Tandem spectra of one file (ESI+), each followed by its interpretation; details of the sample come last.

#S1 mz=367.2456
71.086 22 [C5H11+]; 79.054 15 [C6H7+]; 81.070 15 [C6H9+]; 93.070 15 [C7H9+]; 95.085 18 [C7H11+]; 99.080 20 [C6H11O+]; 105.070 17 [C8H9+]; 133.101 15 [C10H13+]; 349.199 18; 367.246 100 [C19H36NaO5+ precursor]
Result: A weak lead: FA 19:1;O3, C19H36O5, [M+Na]+. Another ion of the same compound would help confirm this. Elutes at 3.5 min.

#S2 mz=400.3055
71.086 22 [C5H11+]; 79.054 12 [C6H7+]; 83.086 20 [C6H11+]; 101.060 36 [C5H9O2+]; 107.086 12 [C8H11+]; 129.055 36 [C6H9O3+]; 136.062 58; 149.096 20 [C10H13O+]; 151.112 32 [C10H15O+]; 265.179 100
Result: Tentative composition C22H42NO5+. Elutes at 3.3 min.

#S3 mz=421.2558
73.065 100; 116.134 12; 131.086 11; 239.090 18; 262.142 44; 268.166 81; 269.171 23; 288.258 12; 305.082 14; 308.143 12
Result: Fragments with one fitting formula: 131.086 C10H11+, 73.065 C4H9O+. Elutes at 3.5 min.

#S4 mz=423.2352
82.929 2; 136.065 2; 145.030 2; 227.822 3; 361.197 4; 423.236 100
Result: Tentative composition C21H36NaO7+. Elutes at 3.0 min.

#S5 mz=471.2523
81.070 57 [C6H9+]; 84.044 18 [C4H6NO+]; 88.039 20 [C3H6NO2+]; 120.996 24 [C3H5O3S+]; 121.101 20 [C9H13+]; 130.050 56 [C5H8NO3+]; 136.062 100; 138.022 80 [C3H8NO3S+]; 217.083 37 [C8H13N2O5+]; 267.065 42 [C8H15N2O6S+]
Result: Ion C23H39N2O6S+, likely [M+H]+ of C23H38N2O6S; structure open. Class: Prenol lipids. Elutes at 3.3 min.

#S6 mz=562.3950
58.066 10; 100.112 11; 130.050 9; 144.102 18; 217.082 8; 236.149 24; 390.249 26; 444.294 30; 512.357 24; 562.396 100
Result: Tentative formulas, best first: C29H56NO9+ (score 0.56, explains 81%). Assuming C29H56NO9+: main product ions: 512.357 C28H50NO7+, 444.294 C23H42NO7+, 390.249 C19H36NO7+, 236.149 C10H22NO5+, 144.102 C7H14NO2+, 130.050 C5H8NO3+, 100.112 C6H14N+, 58.066 C3H8N+. Elutes at 3.0 min.

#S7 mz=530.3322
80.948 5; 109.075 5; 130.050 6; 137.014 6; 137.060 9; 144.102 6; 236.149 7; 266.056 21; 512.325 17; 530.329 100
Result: Fragments with one fitting formula: 130.050 C5H8NO3+. Elutes at 3.0 min.

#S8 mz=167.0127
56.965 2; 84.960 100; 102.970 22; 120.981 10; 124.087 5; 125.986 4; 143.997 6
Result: Reads as inorganic or metal-containing ion. Elutes at 3.4 min.

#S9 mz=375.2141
81.070 3 [C6H9+]; 100.112 14; 109.101 4 [C8H13+]; 125.096 4 [C8H13O+]; 142.122 5; 191.068 5 [C9H12NaO3+ (loss of C11H20O2)]; 261.111 2; 357.204 74 [C20H30NaO4+ (loss of H2O)]; 358.208 8; 375.214 100 [C20H32NaO5+ precursor]
Result: Ion C20H32NaO5+, likely [M+Na]+ of C20H32O5; structure open. Elutes at 3.4 min.
Candidates for C20H32O5 [M+Na]+, with the chance of each: Prostaglandin E2, CCCCCC(O)C=CC1C(O)CC(=O)C1CC=CCCCC(=O)O: 0.22 | PGI2, CCCCCC(O)C=CC1C(O)CC2OC(=CCCCC(=O)O)CC21: 0.08 | PGD2 (LMFA03010004), CCCCCC(O)C=CC1C(=O)CC(O)C1CC=CCCCC(=O)O: 0.06 | delta-12-Prostaglandin D2, CCCCCC(O)CC=C1C(=O)CC(O)C1CC=CCCCC(=O)O: 0.04 | not listed: 0.60

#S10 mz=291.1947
74.060 32; 81.070 58 [C6H9+]; 109.065 35 [C7H9O+ (loss of C11H18O2)]; 119.085 39 [C9H11+ (loss of C9H16O3)]; 135.080 50 [C9H11O+ (loss of C9H16O2)]; 147.080 35 [C10H11O+ (loss of C8H16O2)]; 242.248 100; 243.251 35; 273.185 52 [C18H25O2+ (loss of H2O)]; 291.195 97 [C18H27O3+ precursor]
Result: Tentative composition C18H27O3+. Elutes at 3.5 min.

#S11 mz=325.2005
69.034 6 [C4H5O+]; 95.086 14 [C7H11+]; 123.080 6 [C8H11O+]; 125.096 4 [C8H13O+]; 149.096 56 [C10H13O+ (loss of C8H16O4)]; 151.075 100 [C9H11O2+ (loss of C9H18O3)]; 152.083 13 [C9H12O2+•]; 165.091 13 [C10H13O2+ (loss of C8H16O3)]; 292.203 55; 325.201 16 [C18H29O5+ precursor]
Result: Tentative composition C18H29O5+. Elutes at 3.3 min.

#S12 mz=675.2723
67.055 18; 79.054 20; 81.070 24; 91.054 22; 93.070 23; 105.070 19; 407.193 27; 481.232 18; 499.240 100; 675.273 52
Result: Neutral losses: C6H8O6 to 499.240. Fragments with one fitting formula: 105.070 C8H9+, 93.070 C7H9+, 91.054 C7H7+, 81.070 C6H9+, 79.054 C6H7+, 67.055 C5H7+. Often a marker: 91.054 (benzyl or tropylium); isomers are possible. Elutes at 3.1 min.

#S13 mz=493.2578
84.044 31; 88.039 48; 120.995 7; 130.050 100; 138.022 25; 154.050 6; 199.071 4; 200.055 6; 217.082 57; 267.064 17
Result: Tentative composition C25H42NaO6S+. Another ion of the same compound would help confirm this. Much of the strong signal is not assigned to this ion. Elutes at 3.3 min.

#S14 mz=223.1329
73.029 36 [C3H5O2+ (loss of C10H14O)]; 107.086 75 [C8H11+ (loss of C5H8O3)]; 113.964 44; 125.096 100 [C8H13O+ (loss of C5H6O2)]; 141.959 38; 155.975 37; 159.969 45; 181.122 62 [C11H17O2+ (loss of C2H2O)]; 200.973 35; 223.133 47 [C13H19O3+ precursor]
Result: Ion C13H19O3+, likely [M+H]+ of C13H18O3; structure open. Elutes at 3.2 min.

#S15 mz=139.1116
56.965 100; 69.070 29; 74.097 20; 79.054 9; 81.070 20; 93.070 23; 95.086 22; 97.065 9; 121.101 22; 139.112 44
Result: The ion is C9H15O+. Elutes at 3.0 min.

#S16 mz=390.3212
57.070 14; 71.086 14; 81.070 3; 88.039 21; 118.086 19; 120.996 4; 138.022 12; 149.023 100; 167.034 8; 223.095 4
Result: Tentative composition C21H44NO5+. Elutes at 3.5 min.

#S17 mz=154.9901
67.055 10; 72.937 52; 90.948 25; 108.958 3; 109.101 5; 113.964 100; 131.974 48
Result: Reads as inorganic or metal-containing ion. Elutes at 3.3 min.

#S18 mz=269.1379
107.086 26 [C8H11+ (loss of C6H10O5)]; 135.080 44 [C9H11O+ (loss of C5H10O4)]; 163.075 100 [C10H11O2+ (loss of C4H10O3)]; 177.127 35 [C12H17O+ (loss of C2H4O4)]; 205.159 15; 207.102 34 [C12H15O3+ (loss of C2H6O2)]; 209.081 20 [C11H13O4+ (loss of C3H8O)]; 235.133 48; 236.141 70; 251.164 27
Result: Ion C14H21O5+, likely [M+H]+ of C14H20O5; structure open. Elutes at 3.3 min.

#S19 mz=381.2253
83.086 6 [C6H11+]; 176.081 6; 177.088 12 [C9H14NaO2+]; 209.115 15 [C10H18NaO3+ (loss of C9H16O3)]; 290.150 6; 313.177 9; 345.205 5; 363.214 100 [C19H32NaO5+ (loss of H2O)]; 364.217 10; 381.224 29 [C19H34NaO6+ precursor]
Result: Ion C19H34NaO6+, likely [M+Na]+ of C19H34O6; structure open. Elutes at 3.4 min.

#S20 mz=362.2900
67.055 33 [C5H7+]; 71.049 100 [C4H7O+]; 81.070 45 [C6H9+]; 109.101 26 [C8H13+]; 125.096 22 [C8H13O+]; 155.107 26 [C9H15O2+]; 155.143 65 [C10H19O+]; 173.117 72 [C9H17O3+ (loss of C10H23NO2)]; 189.112 21 [C9H17O4+ (loss of C10H23NO)]; 277.216 19 [C18H29O2+ (loss of CH11NO3)]
Result: A weak lead: FA 19:1;O3, C19H36O5, [M+NH4]+. Elutes at 3.4 min.

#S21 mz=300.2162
89.060 28; 129.070 6 [C10H9+ (loss of C6H21NO4)]; 133.086 17; 143.086 10 [C11H11+ (loss of C5H19NO4)]; 149.060 100 [C9H9O2+ (loss of C7H21NO2)]; 169.101 9 [C13H13+ (loss of C3H17NO4)]; 183.117 5 [C14H15+ (loss of C2H15NO4)]; 205.122 20 [C13H17O2+ (loss of C3H13NO2)]; 219.089 9; 283.175 11
Result: Tentative composition C16H30NO4+. This scan alone may not settle the call. Elutes at 3.4 min.

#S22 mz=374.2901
81.070 78 [C6H9+]; 93.070 67 [C7H9+]; 119.085 69 [C9H11+]; 121.102 73 [C9H13+]; 135.117 100 [C10H15+]; 175.148 70 [C13H19+ (loss of C7H21NO5)]; 181.122 72 [C11H17O2+ (loss of C9H23NO3)]; 221.154 84; 303.231 67 [C20H31O2+ (loss of H9NO3)]; 357.203 94
Result: Ion C20H40NO5+, likely [M+NH4]+ of C20H36O5; structure open. Elutes at 3.4 min.
Candidates for C20H36O5 [M+NH4]+, with the chance of each: PGF1alpha (LMFA03010137), CCCCCC(O)C=CC1C(O)CC(O)C1CCCCCCC(=O)O: 0.19 | not listed: 0.81

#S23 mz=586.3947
58.066 16 [C3H8N+]; 100.112 14 [C6H14N+]; 144.102 14 [C7H14NO2+]; 236.149 36 [C10H22NO5+]; 414.250 14 [C21H36NO7+ (loss of C10H20O2)]; 468.296 24 [C25H42NO7+ (loss of C6H14O2)]; 536.357 29 [C30H50NO7+ (loss of CH6O2)]; 554.369 8 [C30H52NO8+ (loss of CH4O)]; 568.384 10 [C31H54NO8+ (loss of H2O)]; 586.395 100 [C31H56NO9+ precursor]
Result: Tentative composition C31H56NO9+. Elutes at 3.1 min.

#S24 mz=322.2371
55.055 2 [C4H7+]; 66.969 1; 81.070 2 [C6H9+]; 91.054 1 [C7H7+]; 95.085 1 [C7H11+]; 160.076 2 [C10H10NO+ (loss of C9H22O2)]; 162.091 10 [C10H12NO+ (loss of C9H20O2)]; 180.101 2 [C10H14NO2+ (loss of C9H18O)]; 290.211 13 [C18H28NO2+ (loss of CH4O)]; 322.237 100 [C19H32NO3+ precursor]
Result: Tentative composition C19H32NO3+. Elutes at 3.2 min.

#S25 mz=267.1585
71.049 12 [C4H7O+ (loss of C11H16O3)]; 99.044 20 [C5H7O2+ (loss of C10H16O2)]; 123.044 30 [C7H7O2+ (loss of C8H16O2)]; 133.101 10 [C10H13+ (loss of C5H10O4)]; 161.133 13 [C12H17+ (loss of C3H6O4)]; 175.112 33 [C12H15O+ (loss of C3H8O3)]; 189.127 17 [C13H17O+ (loss of C2H6O3)]; 235.133 100 [C14H19O3+ (loss of CH4O)]; 253.143 27 [C14H21O4+ (loss of CH2)]; 267.159 29 [C15H23O4+ precursor]
Result: Ion C15H23O4+, likely [M+H]+ of C15H22O4; structure open. Elutes at 3.4 min.

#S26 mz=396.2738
83.086 17 [C6H11+]; 93.070 7 [C7H9+]; 95.049 6 [C6H7O+]; 131.086 12 [C10H11+]; 149.096 14 [C10H13O+]; 190.123 7 [C12H16NO+]; 238.141 51; 240.159 34 [C13H22NO3+ (loss of C9H16O2)]; 378.262 7 [C22H36NO4+ (loss of H2O)]; 396.272 100 [C22H38NO5+ precursor]
Result: Tentative composition C22H38NO5+. Elutes at 3.2 min.

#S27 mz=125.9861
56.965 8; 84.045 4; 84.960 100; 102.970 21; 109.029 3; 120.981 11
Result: Reads as calcium adduct ion (CaC3H4NO2+). Elutes at 3.3 min.

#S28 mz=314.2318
95.086 9 [C7H11+]; 109.065 46 [C7H9O+]; 121.065 8 [C8H9O+ (loss of C9H23NO3)]; 181.158 10 [C12H21O+ (loss of C5H11NO3)]; 205.159 33 [C14H21O+ (loss of C3H11NO3)]; 215.143 9 [C15H19O+ (loss of C2H13NO3)]; 223.169 11 [C14H23O2+ (loss of C3H9NO2)]; 233.154 81 [C15H21O2+ (loss of C2H11NO2)]; 234.157 9; 251.164 100 [C15H23O3+ (loss of C2H9NO)]
Result: Ion C17H32NO4+, likely [M+NH4]+ of C17H28O4; structure open. Elutes at 3.2 min.

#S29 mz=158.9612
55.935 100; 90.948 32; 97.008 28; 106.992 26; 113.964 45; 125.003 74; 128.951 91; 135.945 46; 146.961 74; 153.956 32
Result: Reads as inorganic or metal-containing ion. Elutes at 3.0 min.

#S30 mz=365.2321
71.086 18 [C5H11+]; 88.039 100; 107.049 27 [C7H7O+]; 121.065 61 [C8H9O+]; 138.022 40; 149.060 38 [C9H9O2+]; 151.112 22 [C10H15O+]; 191.068 27; 332.222 22; 365.231 73 [C21H33O5+ precursor]
Result: Tentative composition C21H33O5+. Elutes at 3.3 min.

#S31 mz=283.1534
83.086 20 [C6H11+]; 85.028 22 [C4H5O2+ (loss of C11H18O3)]; 107.085 41 [C8H11+ (loss of C7H12O5)]; 125.096 100 [C8H13O+ (loss of C7H10O4)]; 139.075 14 [C8H11O2+ (loss of C7H12O3)]; 141.055 24 [C7H9O3+ (loss of C8H14O2)]; 149.060 26 [C9H9O2+ (loss of C6H14O3)]; 181.122 40 [C11H17O2+ (loss of C4H6O3)]; 205.122 24 [C13H17O2+ (loss of C2H6O3)]; 223.133 65 [C13H19O3+ (loss of C2H4O2)]
Result: Ion C15H23O5+, likely [M+H]+ of C15H22O5; structure open. Elutes at 3.2 min.

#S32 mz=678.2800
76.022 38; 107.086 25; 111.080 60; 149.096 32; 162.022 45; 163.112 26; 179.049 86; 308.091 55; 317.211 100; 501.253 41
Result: Fragments with one fitting formula: 107.086 C8H11+. Elutes at 3.2 min.

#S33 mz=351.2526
81.070 65 [C6H9+]; 91.054 64 [C7H7+]; 93.070 100 [C7H9+]; 105.070 78 [C8H9+]; 119.085 70 [C9H11+]; 161.133 69 [C12H17+ (loss of C9H18O4)]; 175.148 67 [C13H19+ (loss of C8H16O4)]; 241.195 68 [C18H25+ (loss of C3H10O4)]; 259.205 97 [C18H27O+ (loss of C3H8O3)]; 333.203 74
Result: A weak lead: MG 18:4, C21H34O4, [M+H]+. Elutes at 3.5 min.

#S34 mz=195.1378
58.066 33; 67.055 58 [C5H7+ (loss of C7H12O2)]; 81.070 91 [C6H9+ (loss of C6H10O2)]; 89.060 43; 91.054 30 [C7H7+ (loss of C5H12O2)]; 93.070 55 [C7H9+ (loss of C5H10O2)]; 133.101 34 [C10H13+ (loss of C2H6O2)]; 135.044 100; 135.117 36 [C10H15+ (loss of C2H4O2)]; 195.138 32 [C12H19O2+ precursor]
Result: The ion is C12H19O2+. Elutes at 3.1 min.

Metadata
Source given for the study: environmental samples
Mass spectrometer: Q Exactive
Preparation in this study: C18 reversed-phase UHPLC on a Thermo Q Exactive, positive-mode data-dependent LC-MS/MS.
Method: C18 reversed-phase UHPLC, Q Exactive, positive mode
Project: EMP 500 Metabolomics
Accession: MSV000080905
